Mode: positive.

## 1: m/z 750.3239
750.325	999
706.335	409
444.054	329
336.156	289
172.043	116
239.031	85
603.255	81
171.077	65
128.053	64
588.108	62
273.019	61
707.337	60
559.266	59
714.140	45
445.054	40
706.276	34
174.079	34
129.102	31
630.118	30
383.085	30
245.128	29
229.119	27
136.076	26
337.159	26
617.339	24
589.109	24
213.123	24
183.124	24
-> Mass differences fit CO2 to 706.335. Low-mass fragments fit 171.077 C7H11N2O3+, 136.076 C8H10NO+, 129.102 C6H13N2O+. Tentative formulas, best first: C40H52N3O7S2+ (score 0.27, explains 84%). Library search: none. Observed at 2.8 min.

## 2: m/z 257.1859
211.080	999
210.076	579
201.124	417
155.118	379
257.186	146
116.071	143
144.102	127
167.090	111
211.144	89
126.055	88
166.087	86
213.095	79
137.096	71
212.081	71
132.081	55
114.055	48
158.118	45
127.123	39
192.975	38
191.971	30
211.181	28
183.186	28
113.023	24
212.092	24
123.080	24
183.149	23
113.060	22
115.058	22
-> C13H25N2O3+; most likely C13H24N2O3 as [M+H]+. No structure assigned. Some main peaks are unassigned, so the spectrum may be mixed. Observed at 2.8 min.

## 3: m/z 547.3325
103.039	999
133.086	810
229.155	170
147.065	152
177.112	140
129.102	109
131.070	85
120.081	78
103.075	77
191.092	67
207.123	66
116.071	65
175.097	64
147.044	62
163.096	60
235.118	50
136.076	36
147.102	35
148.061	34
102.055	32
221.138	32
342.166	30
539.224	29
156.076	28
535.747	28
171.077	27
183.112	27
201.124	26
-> Low-mass fragments fit 147.065 C6H11O4+, 133.086 C6H13O3+, 131.070 C6H11O3+, 129.102 C6H13N2O+, 116.071 C5H10NO2+, 103.075 C5H11O2+, 103.039 C4H7O3+. No confident formula. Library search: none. Observed at 2.9 min.

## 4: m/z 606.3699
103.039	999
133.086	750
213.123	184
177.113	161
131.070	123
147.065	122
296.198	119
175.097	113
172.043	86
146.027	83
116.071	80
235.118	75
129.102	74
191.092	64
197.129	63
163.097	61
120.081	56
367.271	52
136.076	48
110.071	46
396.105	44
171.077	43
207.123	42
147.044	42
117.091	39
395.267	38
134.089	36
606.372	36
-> Low-mass fragments fit 163.097 C7H15O4+, 147.065 C6H11O4+, 133.086 C6H13O3+, 131.070 C6H11O3+, 129.102 C6H13N2O+, 116.071 C5H10NO2+, 103.039 C4H7O3+. No confident formula. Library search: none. Observed at 2.9 min.

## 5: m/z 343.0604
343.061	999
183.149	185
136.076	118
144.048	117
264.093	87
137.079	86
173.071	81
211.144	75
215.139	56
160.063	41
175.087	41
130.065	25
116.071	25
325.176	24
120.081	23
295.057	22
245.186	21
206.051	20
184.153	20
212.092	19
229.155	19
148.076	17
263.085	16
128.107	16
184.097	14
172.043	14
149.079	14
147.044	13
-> Mass differences fit CH4S to 295.057. Low-mass fragments fit 136.076 C8H10NO+, 130.065 C9H8N+, 128.107 C7H14NO+, 116.071 C5H10NO2+. No confident formula. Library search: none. Observed at 2.9 min.

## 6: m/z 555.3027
281.113	999	C13H17N2O5+
181.134	694	C10H17N2O+
209.129	675	C11H17N2O2+
279.170	481	C15H23N2O3+
128.107	466	C7H14NO+
166.086	396	C9H12NO2+
157.097	348	C7H13N2O2+
120.081	305
193.097	288	C10H13N2O2+
519.281	262	C26H39N4O7+ (loss of 2 H2O)
183.149	243	C10H19N2O+
436.208	234	C21H30N3O7+
115.087	225	C5H11N2O+
241.119	220	C11H17N2O4+
253.119	205	C12H17N2O4+
472.208	204
211.144	194	C11H19N2O2+
374.208	170	C20H28N3O4+
271.129	167	C12H19N2O5+
394.197	164	C19H28N3O6+
229.119	159	C10H17N2O4+
376.223	158	C20H30N3O4+
235.108	155	C12H15N2O3+
393.250	148	C20H33N4O4+
223.108	146	C11H15N2O3+
435.262	134
225.123	119	C11H17N2O3+
116.070	118	C5H10NO2+
-> Tentative composition C26H43N4O9+. Observed at 3.0 min.

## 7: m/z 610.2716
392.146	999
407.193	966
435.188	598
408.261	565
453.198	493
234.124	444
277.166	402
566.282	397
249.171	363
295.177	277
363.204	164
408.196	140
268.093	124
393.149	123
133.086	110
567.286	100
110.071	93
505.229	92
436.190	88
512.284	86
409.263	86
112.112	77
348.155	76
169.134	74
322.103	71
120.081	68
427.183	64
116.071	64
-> Mass differences fit CO2 to 566.282, C8H13NO5 to 407.193. Low-mass fragments fit 169.134 C9H17N2O+, 133.086 C6H13O3+, 116.071 C5H10NO2+, 112.112 C7H14N+, 110.071 C5H8N3+. No confident formula. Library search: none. Observed at 3.0 min.

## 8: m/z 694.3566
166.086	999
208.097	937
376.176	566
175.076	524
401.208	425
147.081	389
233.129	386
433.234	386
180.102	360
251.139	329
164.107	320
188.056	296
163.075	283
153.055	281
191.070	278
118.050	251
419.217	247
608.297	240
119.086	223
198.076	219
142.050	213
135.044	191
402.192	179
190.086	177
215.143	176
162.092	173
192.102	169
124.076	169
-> Low-mass fragments fit 164.107 C10H14NO+, 153.055 C8H9O3+, 142.050 C6H8NO3+, 124.076 C7H10NO+, 119.086 C9H11+, 118.050 C4H8NO3+. No confident formula. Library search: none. Observed at 3.1 min.

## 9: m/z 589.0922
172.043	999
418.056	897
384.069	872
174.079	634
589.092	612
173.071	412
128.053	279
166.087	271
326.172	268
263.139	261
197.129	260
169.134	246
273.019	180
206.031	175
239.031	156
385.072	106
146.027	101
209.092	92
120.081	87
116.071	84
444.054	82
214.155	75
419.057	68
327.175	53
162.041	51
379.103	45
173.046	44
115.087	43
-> Low-mass fragments fit 169.134 C9H17N2O+, 162.041 C6H4N5O+, 116.071 C5H10NO2+. Tentative formulas, best first: C22H21N8O8S2+ (score 0.14, explains 100%). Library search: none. Observed at 3.1 min.

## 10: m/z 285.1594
224.144	999	C16H18N+ (loss of CH3NO2)
158.097	667	C11H12N+
130.065	188	C9H8N+
225.147	116
245.129	108	C14H17N2O2+ (loss of C3H4)
172.112	86	C12H14N+
116.071	49	C5H10NO2+
120.081	45
159.100	41
285.160	31	C17H21N2O2+ precursor
131.069	31
241.170	31
140.107	25
209.120	22
126.091	21
-> C17H21N2O2+; most likely C17H20N2O2 as [M+H]+. No structure assigned. Likely class: Indoles and derivatives. Observed at 3.1 min.
Ranked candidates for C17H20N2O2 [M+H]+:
- Cc1ccc2[nH]c3c(c2c1)CCN1C(=O)OC(C)(C)C31C (0.18)
- Cc1[nH]c2cccc3c2c1CCN1C(=O)OC(C)(C)C31C (0.11)
- other (0.71)

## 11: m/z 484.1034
313.068	999	C13H17N2O3S2+
173.071	937	C10H9N2O+
484.104	728	C20H26N3O5S3+ precursor
128.053	652	C6H10NS+
172.043	440	C7H10NO2S+
279.080	388	C13H15N2O3S+
161.071	333	C9H9N2O+
162.041	146
146.027	97	C5H8NO2S+
314.071	97
174.074	53
100.022	47	C4H6NS+
280.083	45
206.031	42	C7H12NO2S2+
119.016	36
207.059	28
440.114	26
378.094	25
162.074	24
116.071	23
129.056	20
-> C20H26N3O5S3+; most likely C20H25N3O5S3 as [M+H]+. No structure assigned. Likely class: Carboxylic acids and derivatives. Observed at 3.2 min.

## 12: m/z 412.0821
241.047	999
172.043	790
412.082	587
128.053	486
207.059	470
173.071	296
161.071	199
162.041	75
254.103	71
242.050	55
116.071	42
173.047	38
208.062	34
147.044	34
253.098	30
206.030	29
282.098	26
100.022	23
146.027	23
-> Tentative formulas, best first: C16H18N3O8S+ (score 0.11, explains 93%). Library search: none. Observed at 3.2 min.

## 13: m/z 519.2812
181.134	999	C10H17N2O+
214.107	819	C10H16NO4+
465.250	782	C26H33N4O4+ (loss of 3 H2O)
358.213	643	C20H28N3O3+
209.129	525	C11H17N2O2+
435.240	499
356.197	374	C20H26N3O3+
241.118	364	C11H17N2O4+
340.202	354	C20H26N3O2+
120.081	348
447.240	344
483.260	343	C26H35N4O5+ (loss of 2 H2O)
213.124	299	C10H17N2O3+
211.144	288	C11H19N2O2+
221.129	251	C12H17N2O2+
249.124	225	C13H17N2O3+
501.271	220	C26H37N4O6+ (loss of H2O)
183.149	217	C10H19N2O+
519.283	215	C26H39N4O7+ precursor
193.097	195	C10H13N2O2+
259.129	177	C11H19N2O5+
223.108	171	C11H15N2O3+
336.192	164	C17H26N3O4+
116.071	151	C5H10NO2+
453.250	150	C25H33N4O4+ (loss of CH6O3)
466.255	146
318.182	137	C17H24N3O3+
165.103	132	C9H13N2O+
-> C26H39N4O7+; most likely C26H38N4O7 as [M+H]+. No structure assigned. Observed at 3.2 min.

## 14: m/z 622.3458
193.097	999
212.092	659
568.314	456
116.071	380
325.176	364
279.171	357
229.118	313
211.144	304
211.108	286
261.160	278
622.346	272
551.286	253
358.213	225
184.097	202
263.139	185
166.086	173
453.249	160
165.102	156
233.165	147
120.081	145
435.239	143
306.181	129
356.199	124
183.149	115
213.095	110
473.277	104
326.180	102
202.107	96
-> Mass differences fit 3 H2O to 568.314. Low-mass fragments fit 165.102 C9H13N2O+, 116.071 C5H10NO2+. Tentative formulas, best first: C30H48N5O9+ (score 0.25, explains 100%). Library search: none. Observed at 3.2 min.

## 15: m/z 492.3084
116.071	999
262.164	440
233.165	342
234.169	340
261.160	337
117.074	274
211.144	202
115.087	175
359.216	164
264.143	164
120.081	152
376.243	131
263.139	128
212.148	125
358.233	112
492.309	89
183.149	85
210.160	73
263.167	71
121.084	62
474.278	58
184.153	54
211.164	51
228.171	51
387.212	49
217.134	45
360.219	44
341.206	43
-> Low-mass fragments fit 116.071 C5H10NO2+, 115.087 C5H11N2O+. No confident formula. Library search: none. Observed at 3.3 min.

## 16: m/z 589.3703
214.155	999	C10H20N3O2+
116.071	823	C5H10NO2+
115.087	644	C5H11N2O+
261.160	616	C15H21N2O2+
233.165	532	C14H21N2O+
403.234	305	C21H31N4O4+
169.134	277	C9H17N2O+
474.308	199	C25H40N5O4+
327.240	192	C16H31N4O3+
309.229	154	C16H29N4O2+
120.081	122
263.139	76	C14H19N2O3+
375.240	68	C20H31N4O3+
262.164	66
589.371	60	C30H49N6O6+ precursor
446.313	54	C24H40N5O3+
215.159	51
234.169	50
197.129	43	C10H17N2O2+
456.297	41	C25H38N5O3+
404.237	40
376.223	38
143.082	35
457.282	33
475.312	28
343.213	28
290.150	25
215.139	24
-> [M+H]+ of C30H48N6O6; a weak lead is CC(C)CC(NC(=O)C(CCCN)NC(=O)C(N)C(C)C)C(=O)NC(Cc1ccccc1)C(=O)N1CCCC1C(=O)O or something close to it. Likely class: Polypeptides. Observed at 3.3 min.
Ranked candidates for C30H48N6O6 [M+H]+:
- CC(C)CC(NC(=O)C(CCCN)NC(=O)C(N)C(C)C)C(=O)NC(Cc1ccccc1)C(=O)N1CCCC1C(=O)O (0.16)
- other (0.84)

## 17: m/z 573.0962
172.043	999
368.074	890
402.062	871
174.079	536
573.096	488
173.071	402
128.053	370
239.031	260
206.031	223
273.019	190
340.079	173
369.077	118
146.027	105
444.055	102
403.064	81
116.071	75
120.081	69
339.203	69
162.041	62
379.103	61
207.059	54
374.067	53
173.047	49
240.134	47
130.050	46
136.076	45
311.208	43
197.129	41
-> Mass differences fit C5H7NO3 to 444.055. Low-mass fragments fit 116.071 C5H10NO2+. No confident formula. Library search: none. Observed at 3.3 min.

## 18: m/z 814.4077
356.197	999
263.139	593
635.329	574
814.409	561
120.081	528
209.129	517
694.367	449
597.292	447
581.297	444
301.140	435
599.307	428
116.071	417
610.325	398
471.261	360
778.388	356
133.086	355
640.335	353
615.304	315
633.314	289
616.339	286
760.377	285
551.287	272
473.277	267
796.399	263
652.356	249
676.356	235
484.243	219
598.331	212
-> Mass differences fit H2O to 796.399, 2 H2O to 778.388, 3 H2O to 760.377, C6H10O5 to 652.356. Low-mass fragments fit 133.086 C6H13O3+, 116.071 C5H10NO2+. No confident formula. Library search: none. Observed at 3.3 min.

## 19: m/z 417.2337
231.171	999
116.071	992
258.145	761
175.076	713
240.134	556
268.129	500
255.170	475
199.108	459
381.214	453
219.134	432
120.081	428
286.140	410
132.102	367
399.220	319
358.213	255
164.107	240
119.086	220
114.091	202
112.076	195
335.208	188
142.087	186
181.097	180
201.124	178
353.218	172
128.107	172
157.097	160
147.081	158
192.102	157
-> Mass differences fit 2 H2O to 381.214, CH2O2 + H2O to 353.218. Low-mass fragments fit 164.107 C10H14NO+, 157.097 C7H13N2O2+, 142.087 C7H12NO2+, 132.102 C6H14NO2+, 128.107 C7H14NO+, 119.086 C9H11+, 116.071 C5H10NO2+, 114.091 C6H12NO+, 112.076 C6H10NO+. Tentative formulas, best first: C18H33N4O7+ (score 0.32, explains 92%). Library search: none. Observed at 3.4 min.

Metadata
Organism: Brevibacillus sp. BC25
Mass spectrometer: Q Exactive
Preparation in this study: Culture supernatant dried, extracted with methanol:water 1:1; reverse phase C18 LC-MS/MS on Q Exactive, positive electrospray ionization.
Medium: R2A
Material: culture supernatant
Strain: Brevibacillus sp. BC25
Method: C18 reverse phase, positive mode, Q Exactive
Extract: methanol-water (1:1)
Dataset: Populus trees 153 microbial isolates
